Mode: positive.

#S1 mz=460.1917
strong (>30%): 180.086 313.139 460.187 [precursor]
medium (5-30%): 136.066 153.065 [C7H9N2O2+] 181.091 185.095 [C13H13O+] 194.102 268.165 [C13H22N3O3+ loss of C7H4N4O3] 314.141 457.263 458.254
weak (<5%): 102.054 [C4H8NO2+] 112.045 129.099 151.060 165.061 189.093 199.104 217.091 [C7H13N4O4+] 219.137 [C14H19O2+] 235.109 253.948 299.057 328.169 [C12H22N7O4+ loss of C8H4O2] 347.135 386.937 403.338
Tentatively 5-methyltetrahydrofolic acid, CN1c2c(nc(N)[nH]c2=O)NCC1CNc1ccc(C(=O)NC(CCC(=O)O)C(=O)O)cc1 (C20H25N7O6, [M+H]+). Confidence 0.56. Retention 200 s.
Structure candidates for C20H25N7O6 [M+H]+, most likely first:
  5-methyltetrahydrofolic acid, CN1c2c(nc(N)[nH]c2=O)NCC1CNc1ccc(C(=O)NC(CCC(=O)O)C(=O)O)cc1 (56%)
  Nc1nc2c(c(=O)[nH]1)NC(CCNc1ccc(C(=O)NC(CCC(=O)O)C(=O)O)cc1)CN2 (13%)
  none of these (31%)

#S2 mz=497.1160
strong (>30%): 136.060 348.067 428.036 497.115 [precursor]
medium (5-30%): 119.032 129.063 130.051 137.062 142.087 153.064 154.092 159.057 177.031 209.009 [C8H6N2O3P+] 231.043 261.127 288.061 293.094 335.081 348.017 349.077 380.131 429.032 437.157 438.151 464.124
weak (<5%): 130.031 357.053 [C7H14N6O9P+ loss of C11H8]
Best ion formula, uncertain: C18H22N6O9P+. This scan alone may not settle the call. Confidence 0.72. Retention 198 s.
Structure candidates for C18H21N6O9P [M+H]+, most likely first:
  2-Amino-3-hydroxy-4-methylbenzoyl-AMP, Cc1ccc(C(=O)OP(=O)(O)OCC2OC(n3cnc4c(N)ncnc43)C(O)C2O)c(N)c1O (25%)
  Cc1ncc(COP(=O)(O)OC2C(CO)OC(n3cnc4c(N)ncnc43)C2O)c(C=O)c1O (3%)
  none of these (72%)

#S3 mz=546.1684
strong (>30%): 252.072 [C9H10N5O4+] 546.168 [precursor]
medium (5-30%): 162.075 192.051 [C7H6N5O2+] 253.075 384.115
weak (<5%): 115.958 136.062 156.056 166.945 189.061 206.064 225.130 234.062 238.997 245.121 245.895 358.176 367.183 388.059 393.039 427.907 433.325 499.041 500.487 538.490 543.273 544.250
C20H28N5O13+; most likely C20H27N5O13 as [M+H]+. No structure assigned. Likely class: Purine nucleosides. Confidence 0.85. Retention 197 s.
Structure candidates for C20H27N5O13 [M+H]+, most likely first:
  O=C(O)CC(Nc1ncnc2c1ncn2C1OC(COC2OC(CO)C(O)C(O)C2O)C(O)C1O)C(=O)O (in silico) (14%)
  O=C(O)CC(Nc1ncnc2c1ncn2C1OC(CO)C(OC2OC(CO)C(O)C(O)C2O)C1O)C(=O)O (in silico) (3%)
  none of these (83%)

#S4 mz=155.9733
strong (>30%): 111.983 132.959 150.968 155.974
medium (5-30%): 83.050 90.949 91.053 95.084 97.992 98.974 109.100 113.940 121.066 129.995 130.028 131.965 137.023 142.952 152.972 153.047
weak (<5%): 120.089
Reads as inorganic or metal-containing ion. Confidence 0.80. Retention 198 s.

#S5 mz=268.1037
strong (>30%): 136.062 [C7H8N2O+•]
medium (5-30%): 137.062 152.069 [C8H10NO2+ loss of C2H4N4O2] 175.050 [C9H7N2O2+ loss of CH7N3O2] 268.102 [precursor]
weak (<5%): 81.067 97.099 104.053 112.089 139.047 146.902 149.135 156.048 164.041 165.965 166.085 177.163 185.012 190.036 196.980 206.060 219.039 230.134 244.944 251.155 256.180 260.104 261.123
C10H14N5O4+; most likely C10H13N5O4 as [M+H]+. No structure assigned. Likely class: Purine nucleosides. Confidence 0.84. Retention 187 s.
Structure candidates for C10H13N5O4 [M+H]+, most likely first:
  Adenosine, Nc1ncnc2c1ncn2C1OC(CO)C(O)C1O (26%)
  2-(hydroxymethyl)-5-(2-imino-1H-purin-9-yl)oxolane-3,4-diol, N=c1nc2c(c[nH]1)ncn2C1OC(CO)C(O)C1O (4%)
  none of these (70%)

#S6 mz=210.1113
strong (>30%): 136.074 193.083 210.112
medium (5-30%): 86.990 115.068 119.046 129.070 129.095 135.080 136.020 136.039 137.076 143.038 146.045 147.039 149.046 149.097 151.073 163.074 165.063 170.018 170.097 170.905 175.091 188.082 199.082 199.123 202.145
C11H16NO3+; most likely C11H15NO3 as [M+H]+. No structure assigned. Retention 208 s.

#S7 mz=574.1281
strong (>30%): 136.060 574.130 [precursor]
medium (5-30%): 97.028 [C5H5O2+] 137.063 227.064
weak (<5%): 112.048 113.032 119.035 152.052 211.166 300.117 330.058 348.068 349.082 440.075 471.997 497.698 506.096 572.211
C19H25N7O12P+; most likely C19H24N7O12P as [M+H]+. No structure assigned. Confidence 0.98. Retention 190 s.
Structure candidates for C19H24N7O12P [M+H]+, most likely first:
  Nc1ncnc2c1ncn2C1OC(CO)C(OP(=O)(O)OCC2OC(n3ccc(=O)[nH]c3=O)C(O)C2O)C1O (25%)
  Uridylyladenosine, Nc1ncnc2c1ncn2C1OC(COP(=O)(O)OC2C(CO)OC(n3ccc(=O)[nH]c3=O)C2O)C(O)C1O (17%)
  none of these (58%)

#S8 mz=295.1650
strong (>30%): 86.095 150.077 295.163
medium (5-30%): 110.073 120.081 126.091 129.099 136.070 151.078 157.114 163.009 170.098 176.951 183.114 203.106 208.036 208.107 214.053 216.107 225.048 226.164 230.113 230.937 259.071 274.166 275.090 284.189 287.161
Ion formula C15H23N2O4+; adduct and structure open. This scan alone may not settle the call. Retention 200 s.

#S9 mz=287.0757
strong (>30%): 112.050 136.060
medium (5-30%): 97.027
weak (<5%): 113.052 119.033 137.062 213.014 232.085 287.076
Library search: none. Ranked ion formulas (unconfirmed): C13H11N4O4+ 0.10. Retention 187 s.

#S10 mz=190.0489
strong (>30%): 162.054 [C9H8NO2+ loss of CO] 190.048 [precursor]
medium (5-30%): 144.042 [C9H6NO+ loss of CH2O2] 172.037 [C10H6NO2+ loss of H2O]
weak (<5%): 89.041 98.975 100.989 110.976 116.049 [C8H6N+ loss of C2H2O3] 121.008 122.057 131.007 131.032 143.992 145.054 145.919 148.105 155.978 159.067 160.034 163.056 166.007 167.007 168.047 170.101 172.001 180.019 181.022
C10H8NO3+; most likely C10H7NO3 as [M+H]+. No structure assigned. This scan alone may not settle the call. Confidence 0.92. Retention 200 s.
Structure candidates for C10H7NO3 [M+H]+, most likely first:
  Kynurenic acid, O=C(O)c1cc(=O)c2ccccc2[nH]1 (28%)
  8-hydroxy-2-quinolinecarboxylic acid, O=C(O)c1ccc2cccc(O)c2n1 (8%)
  none of these (64%)

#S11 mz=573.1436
strong (>30%): 136.061 [C5H6N5+] 348.071 573.144 [precursor]
medium (5-30%): 97.027 [C5H5O2+] 112.050 [C4H6N3O+] 137.065 226.075 227.067 309.035 349.071 438.088 462.105
weak (<5%): 95.028 113.054 119.032 127.906 202.078 244.094 267.086 330.055 356.048 413.668 415.203 420.083 [C8H19N7O11P+ loss of C11H7N] 444.092 463.104 [C13H20N8O9P+ loss of C6H6O2] 464.094 [C18H19N5O8P+ loss of CH7N3O3] 568.229
[M+H]+ of C19H25N8O11P; a weak lead is Nc1ccn(C2OC(CO)C(O)C2OP(=O)(O)OCC2OC(n3cnc4c(N)ncnc43)C(O)C2O)c(=O)n1 or something close to it. Likely class: Pyrimidine nucleotides. Confidence 0.52. Retention 187 s.
Structure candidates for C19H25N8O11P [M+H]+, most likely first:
  Nc1ccn(C2OC(COP(=O)(O)OC3C(CO)OC(n4cnc5c(N)ncnc54)C3O)C(O)C2O)c(=O)n1 (30%)
  Nc1ccn(C2OC(CO)C(O)C2OP(=O)(O)OCC2OC(n3cnc4c(N)ncnc43)C(O)C2O)c(=O)n1 (14%)
  CpA, Nc1ccn(C2OC(CO)C(OP(=O)(O)OCC3OC(n4cnc5c(N)ncnc54)C(O)C3O)C2O)c(=O)n1 (12%)
  Nc1ccn(C2OC(COP(=O)(O)OC3C(O)C(CO)OC3n3cnc4c(N)ncnc43)C(O)C2O)c(=O)n1 (7%)
  none of these (37%)

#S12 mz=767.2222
strong (>30%): 252.071 384.115
medium (5-30%): 253.073 385.118
weak (<5%): 129.105 149.072 162.075 [C6H12NO4+] 163.070 188.101 192.051 206.064 222.972 224.109 234.063 276.146 313.137 363.095 383.178 384.274 384.997 386.114 440.100 579.022 648.049 747.635 763.339 765.083 765.287
Tentatively S-N6-succinyladenosine, O=C(O)CC(Nc1ncnc2c1ncn2C1OC(CO)C(O)C1O)C(=O)O (C14H17N5O8, [2M+H]+). Another ion of the same compound would help confirm this. Confidence 0.55. Retention 195 s.

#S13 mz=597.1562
strong (>30%): 97.027 [C5H5O2+] 136.061 268.101 597.155 [precursor]
medium (5-30%): 137.067 152.054 [C4H10NO5+] 210.891 246.064 250.095 269.101 270.110 309.037 328.053 330.059 348.081 388.861 432.803 440.065 445.095 462.098 533.509
weak (<5%): 286.090 313.156 380.043 477.166 561.596 593.780 594.938
C20H26N10O10P+; most likely C20H25N10O10P as [M+H]+. No structure assigned. Likely class: Purine nucleotides. Confidence 0.93. Retention 192 s.
Structure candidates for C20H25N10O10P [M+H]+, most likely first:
  Nc1ncnc2c1ncn2C1OC(COP(=O)(O)OC2C(CO)OC(n3cnc4c(N)ncnc43)C2O)C(O)C1O (46%)
  Nc1ncnc2c1ncn2C1OC(COP(=O)(O)OC2C(O)C(CO)OC2n2cnc3c(N)ncnc32)C(O)C1O (18%)
  Nc1ncnc2c1ncn2C1OC(COP(=O)(O)OCC2OC(n3cnc4c(N)ncnc43)C(O)C2O)C(O)C1O (3%)
  Nc1ncnc2c1ncn2C1OC(CO)C(OP(=O)(O)OC2C(CO)OC(n3cnc4c(N)ncnc43)C2O)C1O (3%)
  none of these (30%)

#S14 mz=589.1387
strong (>30%): 97.027 112.048 152.053 438.086 589.138 [precursor]
medium (5-30%): 96.043 [C5H6NO+] 132.062 135.030 136.064 137.065 145.053 147.076 [C5H11N2O3+] 153.060 244.093 245.104 275.099 286.092 309.028 327.042 328.057 348.073 363.049 372.156 412.028 423.003 439.099 451.493 524.410
C19H26N8O12P+; most likely C19H25N8O12P as [M+H]+. No structure assigned. Confidence 0.80. Retention 187 s.
Structure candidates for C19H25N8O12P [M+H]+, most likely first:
  Nc1ccn(C2OC(COP(=O)(O)OC3C(CO)OC(n4cnc5c(=O)[nH]c(N)nc54)C3O)C(O)C2O)c(=O)n1 (22%)
  Nc1ccn(C2OC(COP(=O)(O)OC3C(O)C(CO)OC3n3cnc4c(=O)[nH]c(N)nc43)C(O)C2O)c(=O)n1 (15%)
  Nc1ccn(C2OC(CO)C(OP(=O)(O)OCC3OC(n4cnc5c(=O)[nH]c(N)nc54)C(O)C3O)C2O)c(=O)n1 (8%)
  Nc1ccn(C2OC(CO)C(OP(=O)(O)C(O)C3OC(n4cnc5c(=O)[nH]c(N)nc54)C(O)C3O)C2O)c(=O)n1 (3%)
  none of these (52%)

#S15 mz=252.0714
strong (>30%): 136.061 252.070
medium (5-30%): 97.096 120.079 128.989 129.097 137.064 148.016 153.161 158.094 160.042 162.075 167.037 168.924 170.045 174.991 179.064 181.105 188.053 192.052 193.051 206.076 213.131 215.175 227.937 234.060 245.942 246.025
Ion formula C9H10N5O4+; adduct and structure open. This scan alone may not settle the call. Retention 196 s.

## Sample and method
Sample origin: Mus musculus
Mass spectrometer: maXis
Run details: health: autism spectrum disorder model
Data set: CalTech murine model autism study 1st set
